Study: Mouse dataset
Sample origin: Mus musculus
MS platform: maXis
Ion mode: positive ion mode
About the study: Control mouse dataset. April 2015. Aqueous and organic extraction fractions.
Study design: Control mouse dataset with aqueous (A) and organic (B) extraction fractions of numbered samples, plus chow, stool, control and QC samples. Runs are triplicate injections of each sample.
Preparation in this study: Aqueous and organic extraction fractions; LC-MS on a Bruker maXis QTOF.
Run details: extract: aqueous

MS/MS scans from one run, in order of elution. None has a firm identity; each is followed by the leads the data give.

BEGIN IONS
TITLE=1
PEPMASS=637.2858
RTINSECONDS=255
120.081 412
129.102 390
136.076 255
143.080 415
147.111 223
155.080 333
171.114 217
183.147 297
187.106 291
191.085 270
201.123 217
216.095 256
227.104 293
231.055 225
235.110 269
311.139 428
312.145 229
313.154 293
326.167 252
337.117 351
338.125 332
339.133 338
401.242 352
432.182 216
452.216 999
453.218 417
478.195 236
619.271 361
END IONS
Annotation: Likely formula C33H40N4O9 ([M+H]+, ion C33H41N4O9+). A better scan would help confirm this.
Annotated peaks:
- 619.271: C33H39N4O8+ (loss of H2O)
- 478.195: C26H28N3O6+
- 452.216: C25H30N3O5+
- 432.182: C17H28N4O9+•
- 401.242: C23H33N2O4+
- 339.133: C19H19N2O4+
- 337.117: C19H17N2O4+
- 326.167: C15H24N3O5+
- 313.154: C18H21N2O3+
- 312.145: C18H20N2O3+•
- 311.139: C18H19N2O3+
- 235.110: C17H15O+
- 216.095: C8H14N3O4+
- 201.123: C9H17N2O3+
- 191.085: C15H11+
- 187.106: C8H15N2O3+
- 183.147: C10H19N2O+
- 155.080: C7H11N2O2+
- 143.080: C6H11N2O2+
- 136.076: C8H10NO+
- 120.081: C8H10N+

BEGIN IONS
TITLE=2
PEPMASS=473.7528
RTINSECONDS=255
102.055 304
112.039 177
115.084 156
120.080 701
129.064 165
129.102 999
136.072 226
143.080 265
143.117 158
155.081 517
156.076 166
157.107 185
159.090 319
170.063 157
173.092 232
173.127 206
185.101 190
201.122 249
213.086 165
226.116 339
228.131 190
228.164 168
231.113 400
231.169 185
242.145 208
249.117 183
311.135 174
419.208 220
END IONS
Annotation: By mass alone: 143.080 C6H11N2O2+, 120.080 C8H10N+, 112.039 C5H6NO2+, 102.055 C4H8NO2+.

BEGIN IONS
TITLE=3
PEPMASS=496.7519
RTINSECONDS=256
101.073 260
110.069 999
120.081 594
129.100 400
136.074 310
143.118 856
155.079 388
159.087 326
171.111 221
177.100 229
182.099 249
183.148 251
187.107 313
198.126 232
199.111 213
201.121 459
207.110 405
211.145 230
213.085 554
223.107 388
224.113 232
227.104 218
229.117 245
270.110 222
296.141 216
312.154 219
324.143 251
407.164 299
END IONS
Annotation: By mass alone: 143.118 C7H15N2O+, 120.081 C8H10N+.

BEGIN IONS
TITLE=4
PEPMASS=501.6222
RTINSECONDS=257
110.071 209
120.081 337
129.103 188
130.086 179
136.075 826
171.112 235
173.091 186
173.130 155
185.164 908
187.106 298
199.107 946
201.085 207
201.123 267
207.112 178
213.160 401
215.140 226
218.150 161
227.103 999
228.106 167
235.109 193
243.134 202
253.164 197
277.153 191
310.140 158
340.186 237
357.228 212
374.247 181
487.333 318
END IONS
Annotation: By mass alone: 120.081 C8H10N+.

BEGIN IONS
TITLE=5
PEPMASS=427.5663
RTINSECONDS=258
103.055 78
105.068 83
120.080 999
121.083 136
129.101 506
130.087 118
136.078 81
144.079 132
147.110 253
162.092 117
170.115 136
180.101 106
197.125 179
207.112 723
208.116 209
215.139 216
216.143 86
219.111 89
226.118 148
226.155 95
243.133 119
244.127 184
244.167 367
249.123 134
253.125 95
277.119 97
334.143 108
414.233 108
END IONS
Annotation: By mass alone: 130.087 C6H12NO2+, 120.080 C8H10N+, 103.055 C8H7+.

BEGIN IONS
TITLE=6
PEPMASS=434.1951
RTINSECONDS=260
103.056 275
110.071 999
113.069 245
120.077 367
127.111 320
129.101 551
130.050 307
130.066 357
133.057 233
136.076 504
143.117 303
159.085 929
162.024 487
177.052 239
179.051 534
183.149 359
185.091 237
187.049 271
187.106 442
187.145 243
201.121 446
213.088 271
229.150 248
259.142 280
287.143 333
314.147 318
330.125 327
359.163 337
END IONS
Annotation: Likely formula C18H31N3O7S ([M+H]+, ion C18H32N3O7S+). Class: Carboxylic acids and derivatives. A better scan would help confirm this.
Possible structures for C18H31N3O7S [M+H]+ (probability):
- 0.16 CCCCCC(=O)CCSCC(NC(=O)CCC(N)C(=O)O)C(=O)NCC(=O)O (in silico)
- 0.84 something else
Annotated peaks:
- 359.163: C16H27N2O5S+ (loss of C2H5NO2)
- 330.125: C17H20N3O2S+
- 314.147: C17H20N3O3+
- 259.142: C15H19N2O2+
- 213.088: C6H17N2O4S+
- 201.121: C9H17N2O3+
- 187.145: C9H19N2O2+
- 187.106: C8H15N2O3+
- 187.049: C10H7N2O2+
- 185.091: C8H13N2O3+
- 183.149: C10H19N2O+
- 179.051: C10H11OS+
- 177.052: C8H7N3O2+•
- 162.024: C8H6N2S+•
- 143.117: C7H15N2O+
- 130.050: C5H8NO3+
- 127.111: C8H15O+
- 113.069: C5H9N2O+
- 110.071: C5H8N3+
- 103.056: C5H11S+

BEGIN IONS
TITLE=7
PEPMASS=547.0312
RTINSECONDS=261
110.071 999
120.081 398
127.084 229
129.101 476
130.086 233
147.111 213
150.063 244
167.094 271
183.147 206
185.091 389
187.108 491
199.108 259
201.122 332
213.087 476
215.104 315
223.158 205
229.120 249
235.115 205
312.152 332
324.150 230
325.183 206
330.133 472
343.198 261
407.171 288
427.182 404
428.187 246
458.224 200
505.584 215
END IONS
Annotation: By mass alone: 120.081 C8H10N+.

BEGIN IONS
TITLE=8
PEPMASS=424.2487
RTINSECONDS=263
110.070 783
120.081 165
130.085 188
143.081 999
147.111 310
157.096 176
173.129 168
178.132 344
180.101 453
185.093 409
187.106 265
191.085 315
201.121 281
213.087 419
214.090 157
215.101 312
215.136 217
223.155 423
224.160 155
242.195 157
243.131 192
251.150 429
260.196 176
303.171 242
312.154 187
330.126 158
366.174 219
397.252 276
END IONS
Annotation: By mass alone: 147.111 C6H15N2O2+, 120.081 C8H10N+.
